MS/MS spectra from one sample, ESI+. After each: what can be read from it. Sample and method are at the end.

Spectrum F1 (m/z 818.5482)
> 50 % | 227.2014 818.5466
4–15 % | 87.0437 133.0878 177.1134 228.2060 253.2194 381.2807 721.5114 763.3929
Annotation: C39H80NO16+; most likely C39H76O16 as [M+NH4]+. No structure assigned. A better scan would help confirm this. Confidence 0.88. Observed at 6.6 min.
Annotated peaks: 818.5466 C39H80NO16+ (precursor) | 721.5114 C38H73O12+ | 227.2014 C14H27O2+ | 87.0437 C4H7O2+
Structure candidates for C39H76O16 [M+NH4]+, most likely first: 0.30 CCCCCCCCCCCC(=O)OCCOCCOCCOCCOCCOCCOCCOCCOCCOCCOCCOCCOCC(=O)OC | 0.18 CCCCCCCCCCCC(=O)OCCOCCOCCOCCOCCOCCOCCOCCOCCOCCOCCOCCOCCC(=O)O | 0.52 none of these

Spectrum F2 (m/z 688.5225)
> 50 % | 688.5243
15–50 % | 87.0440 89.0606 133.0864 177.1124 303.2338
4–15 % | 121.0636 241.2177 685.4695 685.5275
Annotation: Tentative composition C34H74NO12+. Observed at 6.5 min.

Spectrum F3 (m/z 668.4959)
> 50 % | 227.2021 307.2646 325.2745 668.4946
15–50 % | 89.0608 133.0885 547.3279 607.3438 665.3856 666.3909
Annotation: Unassigned. Observed at 6.7 min.

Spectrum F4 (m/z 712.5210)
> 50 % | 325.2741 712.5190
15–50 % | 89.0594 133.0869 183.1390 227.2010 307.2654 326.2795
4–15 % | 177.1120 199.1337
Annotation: C36H74NO12+; most likely C36H70O12 as [M+NH4]+. No structure assigned. Confidence 0.73. Observed at 6.7 min.
Annotated peaks: 712.5190 C36H74NO12+ (precursor) | 325.2741 C20H37O3+ | 227.2010 C14H27O2+ | 199.1337 C11H19O3+ | 89.0594 C4H9O2+
Structure candidates for C36H70O12 [M+NH4]+, most likely first: 0.16 CCCCCCC(O)CC=CCCCCCCCC(=O)OCCOCCOCCOCCOCCOCCOCCOCCOCCO (in silico) | 0.84 none of these

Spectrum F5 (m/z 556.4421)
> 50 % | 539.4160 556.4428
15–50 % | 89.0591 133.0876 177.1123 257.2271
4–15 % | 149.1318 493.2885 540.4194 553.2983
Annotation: Tentative composition C28H62NO9+. Confidence 0.90. Observed at 6.6 min.
Annotated peaks: 556.4428 C28H62NO9+ (precursor) | 539.4160 C28H59O9+ | 257.2271 C19H29+ | 149.1318 C11H17+ | 89.0591 C4H9O2+

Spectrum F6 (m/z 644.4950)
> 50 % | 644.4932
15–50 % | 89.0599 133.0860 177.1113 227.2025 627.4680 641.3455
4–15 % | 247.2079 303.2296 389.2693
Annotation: C32H70NO11+; most likely C32H66O11 as [M+NH4]+. No structure assigned. Observed at 6.6 min.

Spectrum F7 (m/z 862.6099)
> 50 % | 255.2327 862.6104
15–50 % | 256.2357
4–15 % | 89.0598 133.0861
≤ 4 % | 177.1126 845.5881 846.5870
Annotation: Likely CCCCCCCCCCCCCC(=O)OCCOCCOCCOCCOCCOCCOCCOCCOCCOCCOCCOCCOCCOCCO or a close isomer (C42H84O16, [M+NH4]+). Confidence 0.78. Observed at 6.8 min.
Annotated peaks: 862.6104 C42H88NO16+ (precursor) | 255.2327 C16H31O2+ | 89.0598 C4H9O2+
Structure candidates for C42H84O16 [M+NH4]+, most likely first: 0.78 CCCCCCCCCCCCCC(=O)OCCOCCOCCOCCOCCOCCOCCOCCOCCOCCOCCOCCOCCOCCO | 0.22 none of these

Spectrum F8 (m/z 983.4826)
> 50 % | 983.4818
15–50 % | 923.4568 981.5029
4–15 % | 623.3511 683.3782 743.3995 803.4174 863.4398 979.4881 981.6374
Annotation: Tentative composition C47H76NaO20+. A better scan would help confirm this. Confidence 0.81. Observed at 6.6 min.
Annotated peaks: 983.4818 C47H76NaO20+ (precursor) | 923.4568 C45H72NaO18+ | 803.4174 C41H64NaO14+

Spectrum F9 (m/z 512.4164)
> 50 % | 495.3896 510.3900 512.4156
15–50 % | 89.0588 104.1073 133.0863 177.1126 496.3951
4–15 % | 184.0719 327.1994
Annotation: Tentative composition C26H58NO8+. A better scan would help confirm this. Confidence 0.74. Observed at 6.6 min.
Annotated peaks: 512.4156 C26H58NO8+ (precursor) | 495.3896 C26H55O8+ | 327.1994 C14H31O8+ | 184.0719 C9H12O4+• | 89.0588 C4H9O2+

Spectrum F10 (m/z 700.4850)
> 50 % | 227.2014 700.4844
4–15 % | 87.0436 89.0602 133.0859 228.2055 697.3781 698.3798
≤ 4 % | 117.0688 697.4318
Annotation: Likely CCCCCCCCCCCC(=O)OCCOCCOCCOCCOCCOCCOCCOCCOCCOCCOC(C)=O or a close isomer (C34H66O13, [M+NH4]+). Likely class: Fatty Acyls. Confidence 0.76. Observed at 6.7 min.
Annotated peaks: 700.4844 C34H70NO13+ (precursor) | 227.2014 C14H27O2+ | 89.0602 C4H9O2+ | 87.0436 C4H7O2+
Structure candidates for C34H66O13 [M+NH4]+, most likely first: 0.76 CCCCCCCCCCCC(=O)OCCOCCOCCOCCOCCOCCOCCOCCOCCOCCOC(C)=O | 0.24 none of these

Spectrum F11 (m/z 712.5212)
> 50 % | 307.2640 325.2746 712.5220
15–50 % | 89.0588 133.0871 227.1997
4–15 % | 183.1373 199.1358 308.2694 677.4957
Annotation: Tentative composition C36H74NO12+. Confidence 0.74. Observed at 6.7 min.
Annotated peaks: 712.5220 C36H74NO12+ (precursor) | 325.2746 C20H37O3+ | 307.2640 C20H35O2+ | 227.1997 C14H27O2+ | 199.1358 C14H17N+• | 183.1373 C11H19O2+ | 89.0588 C4H9O2+

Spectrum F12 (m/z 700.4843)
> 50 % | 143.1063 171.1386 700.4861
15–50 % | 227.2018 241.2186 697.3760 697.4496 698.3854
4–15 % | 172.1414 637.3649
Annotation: Tentative composition C34H70NO13+. Observed at 6.5 min.

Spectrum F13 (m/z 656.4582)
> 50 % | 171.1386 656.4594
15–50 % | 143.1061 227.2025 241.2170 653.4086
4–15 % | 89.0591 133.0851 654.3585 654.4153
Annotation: [M+NH4]+ of C32H62O12; a weak lead is CCCCCCCC(=O)OCCOCCOCCOCCOCCOCCOCCOCCOCCOC(=O)CCCCC or something close to it. Likely class: Fatty Acyls. A better scan would help confirm this. Confidence 0.52. Observed at 6.6 min.
Annotated peaks: 656.4594 C32H66NO12+ (precursor) | 241.2170 C15H29O2+ | 171.1386 C10H19O2+ | 143.1061 C8H15O2+ | 89.0591 C4H9O2+
Structure candidates for C32H62O12 [M+NH4]+, most likely first: 0.37 CCCCCCCC(=O)OCCOCCOCCOCCOCCOCCOCCOCCOCCOC(=O)CCCCC | 0.15 CCCCCC(=O)OCCOCCOCCOCCOCCOCCOCCOCCOCCOC(=O)C(CC)CCCC | 0.04 CCCCCCCCCCCC(=O)OCCOCCOCCOCCOCCOCCOCCOCCOCCOC(C)=O | 0.44 none of these

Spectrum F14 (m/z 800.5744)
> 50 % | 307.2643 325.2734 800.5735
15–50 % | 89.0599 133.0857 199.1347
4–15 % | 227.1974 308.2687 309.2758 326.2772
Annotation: Tentative composition C48H79O9+. The selected precursor is its M+1 isotope peak. Confidence 0.55. Observed at 6.6 min.

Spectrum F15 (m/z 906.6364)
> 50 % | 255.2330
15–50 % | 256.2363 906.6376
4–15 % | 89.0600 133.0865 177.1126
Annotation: Tentative composition C62H84NO4+. Another ion of the same compound would help confirm this. Observed at 6.8 min.

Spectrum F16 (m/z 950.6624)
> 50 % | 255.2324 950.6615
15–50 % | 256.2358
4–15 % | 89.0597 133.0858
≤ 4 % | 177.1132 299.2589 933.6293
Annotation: Likely CCCCCCCCCCCCCC(=O)OCCOCCOCCOCCOCCOCCOCCOCCOCCOCCOCCOCCOCCOCCOCCOCCO or a close isomer (C46H92O18, [M+NH4]+). Likely class: Fatty Acyls. Confidence 0.74. Observed at 6.7 min.
Annotated peaks: 950.6615 C46H96NO18+ (precursor) | 255.2324 C16H31O2+ | 89.0597 C4H9O2+
Structure candidates for C46H92O18 [M+NH4]+, most likely first: 0.74 CCCCCCCCCCCCCC(=O)OCCOCCOCCOCCOCCOCCOCCOCCOCCOCCOCCOCCOCCOCCOCCOCCO | 0.26 none of these

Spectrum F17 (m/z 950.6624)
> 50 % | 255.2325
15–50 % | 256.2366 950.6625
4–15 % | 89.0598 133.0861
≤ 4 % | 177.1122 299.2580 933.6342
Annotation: Likely CCCCCCCCCCCCCC(=O)OCCOCCOCCOCCOCCOCCOCCOCCOCCOCCOCCOCCOCCOCCOCCOCCO or a close isomer (C46H92O18, [M+NH4]+). Likely class: Fatty Acyls. Confidence 0.74. Observed at 6.8 min.
Annotated peaks: 950.6625 C46H96NO18+ (precursor) | 255.2325 C16H31O2+ | 89.0598 C4H9O2+
Structure candidates for C46H92O18 [M+NH4]+, most likely first: 0.74 CCCCCCCCCCCCCC(=O)OCCOCCOCCOCCOCCOCCOCCOCCOCCOCCOCCOCCOCCOCCOCCOCCO | 0.26 none of these

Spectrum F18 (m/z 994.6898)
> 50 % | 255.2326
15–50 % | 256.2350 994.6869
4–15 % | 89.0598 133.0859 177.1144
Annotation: [M+NH4]+ of C48H96O19; a weak lead is CCCCCCCCCCCCCC(=O)OCCOCCOCCOCCOCCOCCOCCOCCOCCOCCOCCOCCOCCOCCOCCOCCOCCO or something close to it. Confidence 0.69. Observed at 6.8 min.
Annotated peaks: 994.6869 C48H100NO19+ (precursor) | 255.2326 C16H31O2+ | 89.0598 C4H9O2+
Structure candidates for C48H96O19 [M+NH4]+, most likely first: 0.69 CCCCCCCCCCCCCC(=O)OCCOCCOCCOCCOCCOCCOCCOCCOCCOCCOCCOCCOCCOCCOCCOCCOCCO | 0.31 none of these

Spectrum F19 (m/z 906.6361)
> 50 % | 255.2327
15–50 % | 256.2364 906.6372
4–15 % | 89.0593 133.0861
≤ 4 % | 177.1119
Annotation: Likely CCCCCCCCCCCCCC(=O)OCCOCCOCCOCCOCCOCCOCCOCCOCCOCCOCCOCCOCCOCCOCCO or a close isomer (C44H88O17, [M+NH4]+). Likely class: Fatty Acyls. Confidence 0.78. Observed at 6.8 min.
Annotated peaks: 906.6372 C44H92NO17+ (precursor) | 255.2327 C16H31O2+ | 89.0593 C4H9O2+
Structure candidates for C44H88O17 [M+NH4]+, most likely first: 0.78 CCCCCCCCCCCCCC(=O)OCCOCCOCCOCCOCCOCCOCCOCCOCCOCCOCCOCCOCCOCCOCCO | 0.22 none of these

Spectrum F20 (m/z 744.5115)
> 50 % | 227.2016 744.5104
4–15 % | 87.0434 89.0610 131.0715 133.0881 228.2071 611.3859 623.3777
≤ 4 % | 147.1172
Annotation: Tentative composition C36H74NO14+. A better scan would help confirm this. Observed at 6.7 min.

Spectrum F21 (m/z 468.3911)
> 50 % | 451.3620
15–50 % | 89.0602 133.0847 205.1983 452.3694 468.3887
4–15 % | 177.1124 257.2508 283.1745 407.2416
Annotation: C24H54NO7+; most likely C24H50O7 as [M+NH4]+. No structure assigned. A better scan would help confirm this. Confidence 0.70. Observed at 6.6 min.
Annotated peaks: 468.3887 C24H54NO7+ (precursor) | 451.3620 C24H51O7+ | 283.1745 C12H27O7+
Structure candidates for C24H50O7 [M+NH4]+, most likely first: 0.27 Hexaethylene glycol monododecyl ether, CCCCCCCCCCCCOCCOCCOCCOCCOCCOCCO | 0.73 none of these

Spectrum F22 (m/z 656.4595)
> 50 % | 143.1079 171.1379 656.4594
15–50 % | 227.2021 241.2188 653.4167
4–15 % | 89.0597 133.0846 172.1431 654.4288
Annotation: Tentative composition C32H66NO12+. A better scan would help confirm this. Observed at 6.6 min.

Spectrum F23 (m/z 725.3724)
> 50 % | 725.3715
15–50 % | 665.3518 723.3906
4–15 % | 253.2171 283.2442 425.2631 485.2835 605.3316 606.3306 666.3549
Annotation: Tentative composition C35H58NaO14+. A better scan would help confirm this. Confidence 0.79. Observed at 6.6 min.
Annotated peaks: 725.3715 C35H58NaO14+ (precursor) | 485.2835 C27H42NaO6+ | 425.2631 C25H38NaO4+ | 253.2171 C16H29O2+

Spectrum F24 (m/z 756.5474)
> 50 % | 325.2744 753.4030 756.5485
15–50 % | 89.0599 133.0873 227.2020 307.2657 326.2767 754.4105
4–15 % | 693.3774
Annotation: Tentative composition C38H78NO13+. Observed at 6.7 min.

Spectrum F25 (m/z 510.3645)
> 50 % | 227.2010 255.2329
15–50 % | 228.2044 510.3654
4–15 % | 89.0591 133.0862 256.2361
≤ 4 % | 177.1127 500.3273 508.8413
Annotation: Tentative composition C25H52NO9+. Confidence 0.66. Observed at 6.7 min.
Annotated peaks: 510.3654 C25H52NO9+ (precursor) | 255.2329 C16H31O2+ | 227.2010 C14H27O2+ | 89.0591 C4H9O2+
Structure candidates for C25H48O9 [M+NH4]+, most likely first: 0.42 CCCCCCCCCCCC(=O)OCCOCCOCCOCCOCCOCC(=O)OC | 0.12 CCCCCCCCCCCC(=O)OCCOCCOCCOCCOCCOCCC(=O)O | 0.46 none of these

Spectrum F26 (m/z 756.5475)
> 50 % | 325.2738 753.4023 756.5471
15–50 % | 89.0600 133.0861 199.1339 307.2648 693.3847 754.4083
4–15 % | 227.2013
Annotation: Tentative composition C38H78NO13+. Observed at 6.7 min.

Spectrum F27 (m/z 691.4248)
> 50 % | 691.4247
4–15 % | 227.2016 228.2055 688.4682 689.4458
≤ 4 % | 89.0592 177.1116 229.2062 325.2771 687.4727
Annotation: Tentative composition C33H64NaO13+. Another ion of the same compound would help confirm this. Observed at 6.6 min.

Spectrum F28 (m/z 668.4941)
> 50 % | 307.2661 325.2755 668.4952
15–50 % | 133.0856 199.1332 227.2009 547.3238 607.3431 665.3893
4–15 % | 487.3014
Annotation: Tentative composition C34H70NO11+. This spectrum alone may not be enough to confirm it. Observed at 6.7 min.

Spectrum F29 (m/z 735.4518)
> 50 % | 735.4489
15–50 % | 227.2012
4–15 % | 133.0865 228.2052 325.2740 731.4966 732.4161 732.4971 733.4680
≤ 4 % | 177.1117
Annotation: Tentative composition C35H68NaO14+. Another ion of the same compound would help confirm this. Observed at 6.6 min.

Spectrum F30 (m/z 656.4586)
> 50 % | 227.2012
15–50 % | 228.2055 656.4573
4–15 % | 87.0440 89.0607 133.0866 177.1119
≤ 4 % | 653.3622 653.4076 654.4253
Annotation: [M+NH4]+ of C32H62O12; a weak lead is CCCCCCCCCCCC(=O)OCCOCCOCCOCCOCCOCCOCCOCCOCCOC(C)=O or something close to it. Likely class: Fatty Acyls. Confidence 0.68. Observed at 6.7 min.
Annotated peaks: 656.4573 C32H66NO12+ (precursor) | 227.2012 C14H27O2+ | 87.0440 C4H7O2+
Structure candidates for C32H62O12 [M+NH4]+, most likely first: 0.68 CCCCCCCCCCCC(=O)OCCOCCOCCOCCOCCOCCOCCOCCOCCOC(C)=O | 0.32 none of these

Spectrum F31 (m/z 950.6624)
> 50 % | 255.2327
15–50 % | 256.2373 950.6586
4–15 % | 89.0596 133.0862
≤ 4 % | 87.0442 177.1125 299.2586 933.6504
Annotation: Likely CCCCCCCCCCCCCC(=O)OCCOCCOCCOCCOCCOCCOCCOCCOCCOCCOCCOCCOCCOCCOCCOCCO or a close isomer (C46H92O18, [M+NH4]+). Likely class: Fatty Acyls. Confidence 0.74. Observed at 6.7 min.
Annotated peaks: 950.6586 C46H96NO18+ (precursor) | 255.2327 C16H31O2+ | 89.0596 C4H9O2+
Structure candidates for C46H92O18 [M+NH4]+, most likely first: 0.74 CCCCCCCCCCCCCC(=O)OCCOCCOCCOCCOCCOCCOCCOCCOCCOCCOCCOCCOCCOCCOCCOCCO | 0.26 none of these

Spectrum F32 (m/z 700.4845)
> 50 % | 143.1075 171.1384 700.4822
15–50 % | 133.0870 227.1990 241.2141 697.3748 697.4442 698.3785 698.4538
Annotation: Tentative composition C34H70NO13+. A better scan would help confirm this. Observed at 6.5 min.

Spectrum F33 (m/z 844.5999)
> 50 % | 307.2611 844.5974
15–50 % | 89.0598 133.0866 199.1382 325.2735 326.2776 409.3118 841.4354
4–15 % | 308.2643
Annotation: Fragments with one fitting formula: 89.0598 C4H9O2+. Observed at 6.7 min.

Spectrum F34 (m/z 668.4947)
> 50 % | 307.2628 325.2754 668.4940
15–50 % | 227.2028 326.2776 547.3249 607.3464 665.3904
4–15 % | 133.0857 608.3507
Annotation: Tentative composition C34H70NO11+. This spectrum alone may not be enough to confirm it. Observed at 6.7 min.

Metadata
Species: Homo sapiens
Acquired on: maXis
Study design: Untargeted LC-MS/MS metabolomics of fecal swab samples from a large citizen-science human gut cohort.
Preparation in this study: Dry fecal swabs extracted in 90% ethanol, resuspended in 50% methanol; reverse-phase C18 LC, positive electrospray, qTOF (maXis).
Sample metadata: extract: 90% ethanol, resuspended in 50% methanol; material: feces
Study: AmericanGut3K dataset
Tags: Fecal
